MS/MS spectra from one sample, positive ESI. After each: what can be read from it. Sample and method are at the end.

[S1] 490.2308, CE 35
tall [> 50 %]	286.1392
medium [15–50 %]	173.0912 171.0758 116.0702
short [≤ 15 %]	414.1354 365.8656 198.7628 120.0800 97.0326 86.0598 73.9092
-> Unassigned. Elutes at 591 s.

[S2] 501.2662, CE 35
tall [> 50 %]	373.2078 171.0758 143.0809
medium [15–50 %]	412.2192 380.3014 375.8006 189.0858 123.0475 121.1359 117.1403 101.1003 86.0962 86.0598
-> Unassigned. Elutes at 592 s.

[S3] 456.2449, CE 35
tall [> 50 %]	286.1391 [C12H20N3O5+]
medium [15–50 %]	173.0914 [C7H13N2O3+] 116.0699 [C5H10NO2+]
short [≤ 15 %]	424.1589 416.9580 282.9862 239.0608 [C5H11N4O7+] 222.0462 190.0571 171.0761 [C7H11N2O3+] 138.0789 135.9199 124.0849 114.9776 86.0598 [C4H8NO+]
-> Ion C20H34N5O7+, likely [M+H]+ of C20H33N5O7; structure open. Likely class: Carboxylic acids and derivatives. This scan alone may not settle the call. Elutes at 597 s.

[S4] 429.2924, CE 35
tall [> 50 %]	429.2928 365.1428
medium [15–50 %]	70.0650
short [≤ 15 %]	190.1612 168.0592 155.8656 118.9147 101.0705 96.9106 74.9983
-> Not annotated. Elutes at 600 s.

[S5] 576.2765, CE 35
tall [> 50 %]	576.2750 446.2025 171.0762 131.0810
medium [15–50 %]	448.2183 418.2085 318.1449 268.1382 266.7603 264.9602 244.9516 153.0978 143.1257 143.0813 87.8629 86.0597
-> No annotation. Elutes at 605 s.

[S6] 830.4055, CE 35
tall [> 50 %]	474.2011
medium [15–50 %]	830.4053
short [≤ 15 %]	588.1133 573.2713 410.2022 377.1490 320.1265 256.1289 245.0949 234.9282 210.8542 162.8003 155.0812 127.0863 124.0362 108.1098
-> Unknown. Elutes at 606 s.

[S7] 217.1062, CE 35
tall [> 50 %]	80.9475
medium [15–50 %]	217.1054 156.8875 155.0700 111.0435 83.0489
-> Unassigned. Elutes at 629 s.

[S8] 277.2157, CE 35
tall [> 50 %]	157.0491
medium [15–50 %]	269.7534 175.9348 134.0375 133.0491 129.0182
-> Ion formula probably C18H29O2+. Some main peaks are unassigned, so the spectrum may be mixed. Elutes at 655 s.

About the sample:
Organism or sample type: Homo sapiens
MS platform: Obitrap ID-X Tribrid
Sample: method: HILIC, positive ESI, metabolomics; clinical group: deceased body donor; decomposition stage: Skeletonised; material: tibial bone; time: 872 days post-mortem
Title: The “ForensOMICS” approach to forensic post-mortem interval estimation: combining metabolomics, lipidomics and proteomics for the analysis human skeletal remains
